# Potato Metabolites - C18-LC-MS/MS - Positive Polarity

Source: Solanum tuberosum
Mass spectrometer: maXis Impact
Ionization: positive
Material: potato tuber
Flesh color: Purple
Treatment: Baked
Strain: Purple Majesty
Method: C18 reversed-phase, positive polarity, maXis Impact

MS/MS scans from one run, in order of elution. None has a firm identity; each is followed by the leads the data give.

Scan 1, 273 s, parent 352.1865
1. 84.0814/2340 = C5H10N+
2. 110.0708/1636 = C5H8N3+
3. 112.0874/1423 = C5H10N3+
4. 119.0493/1410 = C8H7O+
5. 120.0804/9999 = C8H10N+
6. 129.1018/3403
7. 135.0439/1396 = C8H7O2+
8. 136.0774/3232
9. 141.1015/1170 = C7H13N2O+
10. 145.0281/2021 = C9H5O2+
11. 147.0722/944
12. 156.0764/944 = C6H10N3O2+
13. 159.1124/3989 = C7H15N2O2+
14. 163.0381/6171 = C9H7O3+
15. 166.0859/7236 = C9H12NO2+
16. 167.0942/2727 = C9H13NO2+•
17. 188.1155/944
18. 207.1102/3032
19. 218.0540/1077
20. 233.0848/984
21. 235.1083/1356 = C12H15N2O3+
22. 253.1142/2407
Interpretation: Tentatively Val-Ser-Phe, CC(C)C(N)C(=O)NC(CO)C(=O)NC(Cc1ccccc1)C(=O)O or a related isomer (C17H25N3O5, [M+H]+).
Chance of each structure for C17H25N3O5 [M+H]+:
0.24 Val-Ser-Phe, CC(C)C(N)C(=O)NC(CO)C(=O)NC(Cc1ccccc1)C(=O)O
0.04 Ser-Val-Phe, CC(C)C(NC(=O)C(N)CO)C(=O)NC(Cc1ccccc1)C(=O)O
0.72 not listed

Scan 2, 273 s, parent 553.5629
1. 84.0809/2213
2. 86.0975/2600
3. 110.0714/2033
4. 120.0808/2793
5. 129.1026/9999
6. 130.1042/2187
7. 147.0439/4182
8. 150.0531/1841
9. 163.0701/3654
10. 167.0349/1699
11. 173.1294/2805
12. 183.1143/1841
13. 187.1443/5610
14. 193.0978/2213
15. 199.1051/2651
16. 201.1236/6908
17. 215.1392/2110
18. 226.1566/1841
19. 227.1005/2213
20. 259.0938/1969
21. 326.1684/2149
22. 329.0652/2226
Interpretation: Small ions: 120.0808 C8H10N+, 84.0809 C5H10N+. Commonly read as 120.0808 (phenylalanine immonium), 84.0809 (lysine or pipecolate immonium), though other structures fit. No formula scored well. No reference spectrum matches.

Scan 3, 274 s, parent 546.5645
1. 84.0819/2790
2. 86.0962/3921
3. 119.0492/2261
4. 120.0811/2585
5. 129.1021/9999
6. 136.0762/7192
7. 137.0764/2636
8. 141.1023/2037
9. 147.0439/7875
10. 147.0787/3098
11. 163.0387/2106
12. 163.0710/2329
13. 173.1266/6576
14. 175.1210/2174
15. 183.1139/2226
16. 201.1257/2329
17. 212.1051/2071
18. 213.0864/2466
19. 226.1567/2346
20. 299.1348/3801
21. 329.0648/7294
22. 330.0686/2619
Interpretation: Small ions: 136.0762 C8H10NO+, 120.0811 C8H10N+, 86.0962 C5H12N+. Commonly read as 136.0762 (tyrosine immonium), 120.0811 (phenylalanine immonium), 86.0962 (leucine or isoleucine immonium), though other structures fit. No formula scored well. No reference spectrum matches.

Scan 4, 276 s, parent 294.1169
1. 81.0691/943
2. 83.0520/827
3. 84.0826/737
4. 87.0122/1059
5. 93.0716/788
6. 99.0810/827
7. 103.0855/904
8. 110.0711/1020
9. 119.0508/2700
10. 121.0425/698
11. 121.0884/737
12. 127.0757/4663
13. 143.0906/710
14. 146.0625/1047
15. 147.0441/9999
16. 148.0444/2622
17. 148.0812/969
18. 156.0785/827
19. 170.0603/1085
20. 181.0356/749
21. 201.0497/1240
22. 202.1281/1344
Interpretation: Small ions: 127.0757 C7H11O2+, 103.0855 C4H11N2O+, 99.0810 C6H11O+, 81.0691 C6H9+. No formula scored well. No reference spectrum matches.

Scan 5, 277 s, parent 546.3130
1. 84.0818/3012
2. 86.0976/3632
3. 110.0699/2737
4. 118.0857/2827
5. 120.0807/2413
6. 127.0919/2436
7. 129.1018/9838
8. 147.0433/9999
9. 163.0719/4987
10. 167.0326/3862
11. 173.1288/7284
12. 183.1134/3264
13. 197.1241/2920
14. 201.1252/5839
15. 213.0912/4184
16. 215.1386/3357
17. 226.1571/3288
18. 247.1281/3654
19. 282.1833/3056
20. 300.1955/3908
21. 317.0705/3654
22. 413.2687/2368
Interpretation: Small ions: 120.0807 C8H10N+, 118.0857 C5H12NO2+. Commonly read as 120.0807 (phenylalanine immonium), though other structures fit. No formula scored well. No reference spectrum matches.

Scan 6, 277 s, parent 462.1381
1. 84.0445/1160 = C4H6NO+
2. 84.0812/1971 = C5H10N+
3. 120.0805/3015 = C8H10N+
4. 124.0389/2106 = C6H6NO2+
5. 129.1033/2396
6. 136.0752/2666 = C8H10NO+
7. 145.0271/3081
8. 147.0450/850
9. 147.0762/1352
10. 171.0821/966
11. 177.0545/9999 = C10H9O3+
12. 178.0574/1362
13. 183.1142/1439
14. 194.0791/2077
15. 197.1016/812
16. 202.1212/898 = C13H16NO+
17. 216.1293/908
18. 230.1289/1236 = C15H18O2+•
19. 240.1312/860
20. 242.1872/879
21. 303.0530/1478
22. 313.1920/850
Interpretation: Likely formula C22H23NO10 ([M+H]+, ion C22H24NO10+). A better scan would help confirm this.
Chance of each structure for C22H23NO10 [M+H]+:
0.08 COc1cc(C=CC(=O)OCC2OC(OC(=O)c3cccnc3)C(O)C(O)C2O)ccc1O (in silico)
0.04 COc1cc(C=CC(=O)OCC2OC([n+]3cccc(C(=O)[O-])c3)C(O)C(O)C2O)ccc1O (in silico)
0.88 not listed

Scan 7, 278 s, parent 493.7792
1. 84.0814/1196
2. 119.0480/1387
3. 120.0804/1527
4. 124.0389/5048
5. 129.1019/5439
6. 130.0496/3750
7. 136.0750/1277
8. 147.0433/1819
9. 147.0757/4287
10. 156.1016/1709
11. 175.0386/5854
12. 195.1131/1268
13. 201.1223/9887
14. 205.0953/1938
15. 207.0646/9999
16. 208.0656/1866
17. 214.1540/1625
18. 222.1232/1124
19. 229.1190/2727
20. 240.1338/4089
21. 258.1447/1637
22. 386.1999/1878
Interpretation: Small ions: 147.0757 C5H11N2O3+, 130.0496 C5H8NO3+, 120.0804 C8H10N+, 84.0814 C5H10N+. Commonly read as 120.0804 (phenylalanine immonium), though other structures fit. No formula scored well. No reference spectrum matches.

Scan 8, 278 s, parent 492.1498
1. 84.0440/1577 = C4H6NO+
2. 86.0986/1644
3. 119.0493/1282 = C8H7O+
4. 124.0382/2026 = C6H6NO2+
5. 129.1024/2671
6. 130.0490/3630 = C5H8NO3+
7. 130.1026/1383
8. 147.0436/9999 = C9H7O2+
9. 147.0769/2074
10. 148.0480/1289
11. 156.1015/1617 = C8H14NO2+
12. 175.0394/3012 = C10H7O3+
13. 201.1222/6508
14. 205.0947/1074
15. 207.0639/6552 = C11H11O4+
16. 229.1177/1316
17. 240.1329/3222
18. 258.1410/1577 = C20H18+•
19. 293.1014/3242 = C15H17O6+
20. 294.0985/1322 = C14H16NO6+
21. 368.1950/1504
22. 369.1772/1161
Interpretation: Likely formula C23H25NO11 ([M+H]+, ion C23H26NO11+). A better scan would help confirm this.
Chance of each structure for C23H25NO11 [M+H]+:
0.19 COc1cc(C=CC(=O)OCC2OC(OC(=O)c3cccnc3)C(O)C(O)C2O)cc(OC)c1O (in silico)
0.81 not listed

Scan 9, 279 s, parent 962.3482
1. 147.0439/2876 = C9H7O2+
2. 148.0467/323
3. 213.0899/309
4. 231.1020/511 = C14H15O3+
5. 257.0802/426 = C15H13O4+
6. 275.0909/961 = C15H15O5+
7. 293.1023/9999 = C15H17O6+
8. 294.1050/1671
9. 455.1529/345
Interpretation: Ion formula probably C42H60NO24+.

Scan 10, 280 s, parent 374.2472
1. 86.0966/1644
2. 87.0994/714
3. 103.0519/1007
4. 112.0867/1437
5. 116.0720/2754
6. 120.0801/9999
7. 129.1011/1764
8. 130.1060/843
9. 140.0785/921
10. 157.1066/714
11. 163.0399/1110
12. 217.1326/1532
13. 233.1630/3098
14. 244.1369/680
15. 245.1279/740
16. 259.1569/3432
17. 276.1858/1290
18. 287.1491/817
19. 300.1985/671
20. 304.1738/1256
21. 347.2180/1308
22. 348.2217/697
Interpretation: Small ions: 120.0801 C8H10N+, 86.0966 C5H12N+. Commonly read as 120.0801 (phenylalanine immonium), 86.0966 (leucine or isoleucine immonium), though other structures fit. No formula scored well. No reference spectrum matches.

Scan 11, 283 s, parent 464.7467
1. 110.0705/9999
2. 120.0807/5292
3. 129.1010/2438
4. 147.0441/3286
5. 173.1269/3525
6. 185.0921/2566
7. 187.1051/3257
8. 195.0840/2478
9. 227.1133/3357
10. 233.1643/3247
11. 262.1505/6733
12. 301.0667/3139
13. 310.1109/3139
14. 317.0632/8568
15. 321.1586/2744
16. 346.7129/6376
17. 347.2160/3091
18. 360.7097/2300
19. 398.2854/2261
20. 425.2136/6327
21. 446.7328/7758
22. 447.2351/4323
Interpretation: Small ions: 120.0807 C8H10N+, 110.0705 C5H8N3+. Commonly read as 120.0807 (phenylalanine immonium), 110.0705 (histidine immonium), though other structures fit. No formula scored well. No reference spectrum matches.

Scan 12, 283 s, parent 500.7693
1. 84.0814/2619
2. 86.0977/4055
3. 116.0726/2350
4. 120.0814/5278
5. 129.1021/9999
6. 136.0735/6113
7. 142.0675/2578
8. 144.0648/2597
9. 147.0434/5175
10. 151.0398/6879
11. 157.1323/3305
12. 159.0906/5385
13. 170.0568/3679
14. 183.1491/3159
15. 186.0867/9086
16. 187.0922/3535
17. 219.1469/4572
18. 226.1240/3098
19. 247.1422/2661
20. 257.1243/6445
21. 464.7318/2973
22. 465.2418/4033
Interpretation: Small ions: 144.0648 C6H10NO3+, 120.0814 C8H10N+, 84.0814 C5H10N+. Commonly read as 120.0814 (phenylalanine immonium), 84.0814 (lysine or pipecolate immonium), though other structures fit. No formula scored well. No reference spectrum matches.

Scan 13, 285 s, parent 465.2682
1. 86.0989/1507
2. 110.0705/2251 = C5H8N3+
3. 119.0499/1554 = C8H7O+
4. 120.0802/7724 = C8H10N+
5. 121.0835/1694
6. 129.1025/2007
7. 145.0268/1891
8. 147.0443/5937 = C9H7O2+
9. 169.1032/1520
10. 177.0556/5312 = C10H9O3+
11. 178.0582/2146
12. 182.0921/1404 = C8H12N3O2+
13. 187.1093/1867 = C11H13N3+•
14. 205.1145/1391
15. 233.1645/5698 = C14H21N2O+
16. 261.1613/1833 = C15H21N2O2+
17. 262.1503/1543
18. 302.0416/1798
19. 317.0640/9999
20. 318.0647/1391
21. 346.7136/1450
22. 446.7352/1741
Interpretation: Likely formula C23H36N4O6 ([M+H]+, ion C23H37N4O6+). A better scan would help confirm this.

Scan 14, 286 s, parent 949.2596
1. 147.0437/337
2. 209.0428/441 = C10H9O5+
3. 293.1014/322
4. 317.0654/9999 = C16H13O7+
5. 318.0685/1560
6. 335.0739/432 = C16H15O8+
7. 479.1169/1545 = C22H23O12+
8. 480.1205/399
9. 787.2054/1236 = C37H39O19+
10. 788.2072/586
11. 949.2592/900 = C43H49O24+ (precursor)
Interpretation: Tentatively COc1cc(-c2[o+]c3cc(O)cc(OC4OC(CO)C(O)C(O)C4O)c3cc2OC2OC(COC3OC(C)C(OC(=O)C=Cc4ccc(O)c(O)c4)C(O)C3O)C(O)C(O)C2O)cc(O)c1O or a related isomer (C43H49O24, [M]+). Likely class: Flavonoids.
Chance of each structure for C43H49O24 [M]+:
0.38 COc1cc(-c2[o+]c3cc(O)cc(OC4OC(CO)C(O)C(O)C4O)c3cc2OC2OC(COC3OC(C)C(OC(=O)C=Cc4ccc(O)c(O)c4)C(O)C3O)C(O)C(O)C2O)cc(O)c1O
0.06 COc1cc(-c2[o+]c3cc(O)cc(OC4OC(CO)C(O)C(O)C4O)c3cc2OC2OC(COC3OC(C)C(O)C(O)C3O)C(O)C(OC(=O)C=Cc3ccc(O)c(O)c3)C2O)cc(O)c1O
0.56 not listed

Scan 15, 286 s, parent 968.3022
1. 147.0434/775 = C9H7O2+
2. 293.1013/656 = C15H17O6+
3. 317.0656/9999 = C16H13O7+
4. 318.0687/1986
5. 319.0695/316
6. 335.0753/495 = C16H15O8+
7. 479.1175/2219 = C22H23O12+
8. 480.1210/481
9. 771.2112/2600 = C37H39O18+
10. 772.2162/1011
11. 773.2151/398
12. 933.2654/2473 = C43H49O23+
13. 934.2670/996
14. 935.2713/338
Interpretation: Ion formula probably C43H54NO24+.

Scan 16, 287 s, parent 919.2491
1. 303.0500/9999 = C15H11O7+
2. 304.0531/1669
3. 465.1009/1133 = C21H21O12+
4. 466.1049/310
5. 757.1961/996 = C36H37O18+
6. 758.1976/369
7. 919.2477/724 = C42H47O23+ (precursor)
Interpretation: Tentatively Delphinidin-3-coumaroyl rutinoside-5-glucoside, CC1OC(OCC2OC(Oc3cc4c(OC5OC(CO)C(O)C(O)C5O)cc(O)cc4[o+]c3-c3cc(O)c(O)c(O)c3)C(O)C(O)C2O)C(O)C(O)C1OC(=O)C=Cc1ccc(O)cc1 or a related isomer (C42H47O23, [M]+). Likely class: Flavonoids.
Chance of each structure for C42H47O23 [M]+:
0.54 Delphinidin-3-coumaroyl rutinoside-5-glucoside, CC1OC(OCC2OC(Oc3cc4c(OC5OC(CO)C(O)C(O)C5O)cc(O)cc4[o+]c3-c3cc(O)c(O)c(O)c3)C(O)C(O)C2O)C(O)C(O)C1OC(=O)C=Cc1ccc(O)cc1
0.04 CC1OC(OCC2OC(Oc3cc4c(OC5OC(CO)C(O)C(O)C5O)cc(O)cc4[o+]c3-c3cc(O)c(O)c(O)c3)C(O)C(O)C2O)C(O)C(OC(=O)C=Cc2ccc(O)cc2)C1O
0.42 not listed

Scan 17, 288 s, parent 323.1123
1. 82.0998/1190
2. 94.0447/1105
3. 103.0531/901 = C8H7+
4. 115.0928/901
5. 117.0323/2228 = C8H5O+
6. 118.0437/1055
7. 118.0597/799
8. 129.0593/884
9. 130.0710/867
10. 132.0867/884
11. 140.0847/936
12. 145.0280/9999 = C9H5O2+
13. 146.0325/1531
14. 149.0615/2551
15. 157.1123/1055
16. 159.0901/833
17. 177.0542/8861 = C10H9O3+
18. 178.0609/2041
19. 185.1086/1224
20. 197.1052/799
21. 245.0864/884
22. 263.1020/782
Interpretation: Likely formula C16H18O7 ([M+H]+, ion C16H19O7+). Likely class: Cinnamic acids and derivatives.

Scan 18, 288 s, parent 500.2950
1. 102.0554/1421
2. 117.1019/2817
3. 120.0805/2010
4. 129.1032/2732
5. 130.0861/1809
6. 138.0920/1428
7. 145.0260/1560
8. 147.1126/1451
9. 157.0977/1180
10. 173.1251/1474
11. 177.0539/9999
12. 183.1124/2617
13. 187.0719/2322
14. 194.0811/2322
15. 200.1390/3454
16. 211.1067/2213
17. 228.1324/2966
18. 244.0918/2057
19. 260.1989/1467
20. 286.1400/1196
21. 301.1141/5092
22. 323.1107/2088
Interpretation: Small ions: 147.1126 C6H15N2O2+, 138.0920 C8H12NO+, 120.0805 C8H10N+, 117.1019 C5H13N2O+, 102.0554 C4H8NO2+. Commonly read as 120.0805 (phenylalanine immonium), though other structures fit. No formula scored well. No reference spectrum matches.

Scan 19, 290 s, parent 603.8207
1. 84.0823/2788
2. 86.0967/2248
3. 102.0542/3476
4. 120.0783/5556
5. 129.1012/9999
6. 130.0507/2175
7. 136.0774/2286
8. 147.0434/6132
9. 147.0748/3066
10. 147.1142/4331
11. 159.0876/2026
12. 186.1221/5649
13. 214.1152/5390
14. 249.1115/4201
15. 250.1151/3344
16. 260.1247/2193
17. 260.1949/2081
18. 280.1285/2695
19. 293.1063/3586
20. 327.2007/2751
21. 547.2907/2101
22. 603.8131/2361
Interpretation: Small ions: 130.0507 C5H8NO3+, 102.0542 C4H8NO2+, 86.0967 C5H12N+. Commonly read as 86.0967 (leucine or isoleucine immonium), though other structures fit. No formula scored well. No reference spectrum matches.

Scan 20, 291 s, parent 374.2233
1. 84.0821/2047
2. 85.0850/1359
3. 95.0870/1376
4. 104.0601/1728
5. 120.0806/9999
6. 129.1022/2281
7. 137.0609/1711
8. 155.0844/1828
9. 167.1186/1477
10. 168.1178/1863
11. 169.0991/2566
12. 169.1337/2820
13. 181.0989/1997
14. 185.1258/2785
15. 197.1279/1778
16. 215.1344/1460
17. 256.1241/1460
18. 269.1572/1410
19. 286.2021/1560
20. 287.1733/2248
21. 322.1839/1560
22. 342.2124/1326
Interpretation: Small ions: 167.1186 C9H15N2O+, 120.0806 C8H10N+. Commonly read as 120.0806 (phenylalanine immonium), though other structures fit. No formula scored well. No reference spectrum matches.

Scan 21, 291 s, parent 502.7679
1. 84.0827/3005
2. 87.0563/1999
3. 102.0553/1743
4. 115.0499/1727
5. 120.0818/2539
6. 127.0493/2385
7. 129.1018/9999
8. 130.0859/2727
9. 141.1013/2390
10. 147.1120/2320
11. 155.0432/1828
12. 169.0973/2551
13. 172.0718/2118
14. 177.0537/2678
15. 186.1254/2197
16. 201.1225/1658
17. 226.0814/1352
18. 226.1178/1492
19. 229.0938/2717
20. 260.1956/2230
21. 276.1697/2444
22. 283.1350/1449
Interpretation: Small ions: 147.1120 C6H15N2O2+, 127.0493 C5H7N2O2+, 115.0499 C4H7N2O2+, 102.0553 C4H8NO2+. No formula scored well. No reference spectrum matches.

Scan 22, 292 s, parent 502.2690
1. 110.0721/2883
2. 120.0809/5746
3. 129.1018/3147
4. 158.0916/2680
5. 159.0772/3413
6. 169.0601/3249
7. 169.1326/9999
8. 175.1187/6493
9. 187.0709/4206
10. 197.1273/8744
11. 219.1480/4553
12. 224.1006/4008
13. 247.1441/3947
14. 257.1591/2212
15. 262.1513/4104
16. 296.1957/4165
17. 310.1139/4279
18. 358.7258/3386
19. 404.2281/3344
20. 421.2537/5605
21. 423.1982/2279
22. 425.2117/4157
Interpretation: Small ions: 169.0601 C7H9N2O3+, 158.0916 C6H12N3O2+, 120.0809 C8H10N+. Commonly read as 120.0809 (phenylalanine immonium), though other structures fit. No formula scored well. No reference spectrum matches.
